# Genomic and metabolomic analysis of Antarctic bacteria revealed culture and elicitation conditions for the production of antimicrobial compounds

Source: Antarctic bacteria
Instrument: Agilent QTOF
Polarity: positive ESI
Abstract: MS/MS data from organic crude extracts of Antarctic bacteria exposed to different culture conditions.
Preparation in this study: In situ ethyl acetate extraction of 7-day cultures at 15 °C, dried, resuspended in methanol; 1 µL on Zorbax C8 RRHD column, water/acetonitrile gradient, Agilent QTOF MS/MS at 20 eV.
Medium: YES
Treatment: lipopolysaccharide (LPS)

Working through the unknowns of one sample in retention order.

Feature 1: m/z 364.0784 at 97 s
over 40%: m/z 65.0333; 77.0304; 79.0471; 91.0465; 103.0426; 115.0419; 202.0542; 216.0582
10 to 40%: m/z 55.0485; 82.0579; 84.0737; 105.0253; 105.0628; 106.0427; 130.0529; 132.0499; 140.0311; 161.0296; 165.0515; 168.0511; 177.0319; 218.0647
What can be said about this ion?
Ion formula probably C18H15NNaO6+. This ion alone may not settle the call. Much of the strong signal is not assigned to this ion.

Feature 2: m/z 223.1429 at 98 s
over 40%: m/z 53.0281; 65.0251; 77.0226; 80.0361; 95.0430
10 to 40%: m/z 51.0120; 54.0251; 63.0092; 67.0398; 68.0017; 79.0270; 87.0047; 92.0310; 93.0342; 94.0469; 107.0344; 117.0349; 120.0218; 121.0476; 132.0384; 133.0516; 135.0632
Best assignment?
Ion formula probably C12H19N2O2+. A better scan would help confirm this. Much of the strong signal is not assigned to this ion.

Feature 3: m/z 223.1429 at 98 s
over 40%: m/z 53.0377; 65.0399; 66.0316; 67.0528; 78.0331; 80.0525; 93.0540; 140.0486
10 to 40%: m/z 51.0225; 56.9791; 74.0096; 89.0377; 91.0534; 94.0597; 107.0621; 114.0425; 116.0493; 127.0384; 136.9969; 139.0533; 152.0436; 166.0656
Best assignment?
Ion formula probably C12H19N2O2+. A better scan would help confirm this. (p = 0.82).
Peak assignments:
- 116.0493 C8H6N+ (loss of C4H13NO2)
- 91.0534 C7H7+ (loss of C5H12N2O2)
- 89.0377 C7H5+ (loss of C5H14N2O2)
- 78.0331 C5H4N+ (loss of C7H15NO2)
- 67.0528 C5H7+ (loss of C7H12N2O2)
- 65.0399 C5H5+ (loss of C7H14N2O2)
- 53.0377 C4H5+ (loss of C8H14N2O2)
- 51.0225 C4H3+ (loss of C8H16N2O2)

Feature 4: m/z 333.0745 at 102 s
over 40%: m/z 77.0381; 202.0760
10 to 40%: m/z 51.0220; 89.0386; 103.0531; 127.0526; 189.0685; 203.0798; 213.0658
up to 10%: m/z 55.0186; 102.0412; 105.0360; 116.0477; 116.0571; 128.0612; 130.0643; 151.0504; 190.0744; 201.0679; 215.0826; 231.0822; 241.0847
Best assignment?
Tentatively fluorescein, O=C1OC2(c3ccc(O)cc3Oc3cc(O)ccc32)c2ccccc21 (C20H12O5, [M+H]+). Likely class: Benzopyrans. (p = 0.61).
Ranked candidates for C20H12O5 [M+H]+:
- 61% fluorescein, O=C1OC2(c3ccc(O)cc3Oc3cc(O)ccc32)c2ccccc21
- 8% 1',2'-dihydroxyspiro[2-benzofuran-3,9'-xanthene]-1-one, O=C1OC2(c3ccccc3Oc3ccc(O)c(O)c32)c2ccccc21
- 3% 6,7-dihydroxyspiro[2-benzofuran-3,9'-xanthene]-1-one, O=C1OC2(c3ccccc3Oc3ccccc32)c2ccc(O)c(O)c21
- 28% something else
Peak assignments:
- 215.0826 C17H11+ (loss of C3H2O5)
- 201.0679 C16H9+ (loss of C4H4O5)
- 189.0685 C15H9+ (loss of C5H4O5)
- 127.0526 C10H7+
- 103.0531 C8H7+
- 89.0386 C7H5+
- 77.0381 C6H5+
- 55.0186 C3H3O+
- 51.0220 C4H3+

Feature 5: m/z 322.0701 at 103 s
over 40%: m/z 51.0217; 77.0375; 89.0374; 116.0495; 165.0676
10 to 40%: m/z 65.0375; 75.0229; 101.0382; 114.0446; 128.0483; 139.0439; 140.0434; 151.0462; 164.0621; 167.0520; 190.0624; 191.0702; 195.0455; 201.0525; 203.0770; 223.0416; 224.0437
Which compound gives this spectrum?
Ion formula probably C18H12NO5+. (p = 0.56).
Peak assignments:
- 201.0525 C12H9O3+ (loss of C6H3NO2)
- 128.0483 C9H6N+ (loss of C9H6O5)
- 116.0495 C8H6N+
- 101.0382 C8H5+
- 89.0374 C7H5+
- 77.0375 C6H5+
- 65.0375 C5H5+
- 51.0217 C4H3+

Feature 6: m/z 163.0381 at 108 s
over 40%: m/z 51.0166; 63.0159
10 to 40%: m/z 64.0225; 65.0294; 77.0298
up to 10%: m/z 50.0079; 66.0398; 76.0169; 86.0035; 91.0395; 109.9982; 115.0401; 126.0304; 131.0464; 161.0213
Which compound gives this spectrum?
Ion formula probably C9H7O3+. A better scan would help confirm this. Much of the strong signal is not assigned to this ion.

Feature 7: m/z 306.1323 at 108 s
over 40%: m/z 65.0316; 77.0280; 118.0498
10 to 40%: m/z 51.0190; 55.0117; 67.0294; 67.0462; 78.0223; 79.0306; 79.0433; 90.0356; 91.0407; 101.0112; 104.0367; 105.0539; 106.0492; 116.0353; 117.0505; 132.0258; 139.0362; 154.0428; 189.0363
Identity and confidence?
By mass alone: 106.0492 C3H8NO3+, 105.0539 C4H9O3+, 67.0294 C3H3N2+.

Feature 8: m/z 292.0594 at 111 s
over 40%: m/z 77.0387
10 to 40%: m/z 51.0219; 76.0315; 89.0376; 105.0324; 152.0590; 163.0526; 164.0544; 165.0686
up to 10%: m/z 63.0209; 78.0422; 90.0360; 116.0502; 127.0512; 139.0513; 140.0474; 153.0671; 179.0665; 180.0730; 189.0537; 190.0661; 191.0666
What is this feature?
By mass alone: 77.0387 C6H5+. Candidate ion formulas, none certain: C9H14N3O6S+ (97% of fragment height).

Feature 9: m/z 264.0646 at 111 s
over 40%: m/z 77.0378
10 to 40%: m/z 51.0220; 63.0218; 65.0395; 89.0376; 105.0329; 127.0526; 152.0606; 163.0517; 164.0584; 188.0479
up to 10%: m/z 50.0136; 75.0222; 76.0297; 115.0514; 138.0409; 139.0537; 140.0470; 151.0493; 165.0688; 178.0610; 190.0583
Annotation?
Ion formula probably C16H10NO3+. (p = 0.51).
Peak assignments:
- 165.0688 C13H9+ (loss of C3HNO3)
- 139.0537 C11H7+ (loss of C5H3NO3)
- 127.0526 C10H7+ (loss of C6H3NO3)
- 105.0329 C7H5O+ (loss of C9H5NO2)
- 89.0376 C7H5+ (loss of C9H5NO3)
- 77.0378 C6H5+ (loss of C10H5NO3)
- 63.0218 C5H3+
- 51.0220 C4H3+

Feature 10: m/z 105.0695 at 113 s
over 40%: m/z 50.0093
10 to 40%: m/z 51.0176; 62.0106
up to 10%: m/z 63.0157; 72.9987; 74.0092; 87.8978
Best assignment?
Ion formula C8H9+; adduct and structure open. Much of the strong signal is not assigned to this ion.

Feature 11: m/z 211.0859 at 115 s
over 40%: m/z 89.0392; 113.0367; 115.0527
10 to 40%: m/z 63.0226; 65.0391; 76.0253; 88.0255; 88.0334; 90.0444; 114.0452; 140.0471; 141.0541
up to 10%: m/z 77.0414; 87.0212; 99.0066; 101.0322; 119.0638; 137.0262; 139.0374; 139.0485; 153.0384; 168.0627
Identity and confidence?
Candidate ion formulas, none certain: C13H11N2O+ (49% of fragment height). The first would be C13H10N2O as [M+H]+. Assuming C13H11N2O+: assigned ions: 115.0527 C9H7+, 113.0367 C9H5+, 89.0392 C7H5+, 65.0391 C5H5+, 63.0226 C5H3+.

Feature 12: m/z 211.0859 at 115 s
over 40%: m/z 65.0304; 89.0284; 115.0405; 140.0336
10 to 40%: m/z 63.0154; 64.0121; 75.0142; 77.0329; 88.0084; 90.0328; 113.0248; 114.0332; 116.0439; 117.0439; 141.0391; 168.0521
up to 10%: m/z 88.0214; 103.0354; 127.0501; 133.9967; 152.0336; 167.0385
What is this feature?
Ion formula probably C13H11N2O+. A better scan would help confirm this. Much of the strong signal is not assigned to this ion.

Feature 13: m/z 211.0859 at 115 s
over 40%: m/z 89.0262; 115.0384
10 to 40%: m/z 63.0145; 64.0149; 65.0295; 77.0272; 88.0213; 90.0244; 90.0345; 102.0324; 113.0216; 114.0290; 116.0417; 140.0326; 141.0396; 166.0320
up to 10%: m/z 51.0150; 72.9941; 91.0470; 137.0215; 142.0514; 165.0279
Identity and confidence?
Ion formula probably C13H11N2O+. A better scan would help confirm this. Much of the strong signal is not assigned to this ion.

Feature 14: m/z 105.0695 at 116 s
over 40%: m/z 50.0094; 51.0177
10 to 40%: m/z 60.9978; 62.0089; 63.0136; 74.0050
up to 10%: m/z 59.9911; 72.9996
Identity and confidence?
Ion formula C8H9+; adduct and structure open. Much of the strong signal is not assigned to this ion.

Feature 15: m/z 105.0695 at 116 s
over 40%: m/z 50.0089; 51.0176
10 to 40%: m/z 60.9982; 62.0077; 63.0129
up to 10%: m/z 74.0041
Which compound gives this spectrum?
Ion formula C8H9+; adduct and structure open. Much of the strong signal is not assigned to this ion.
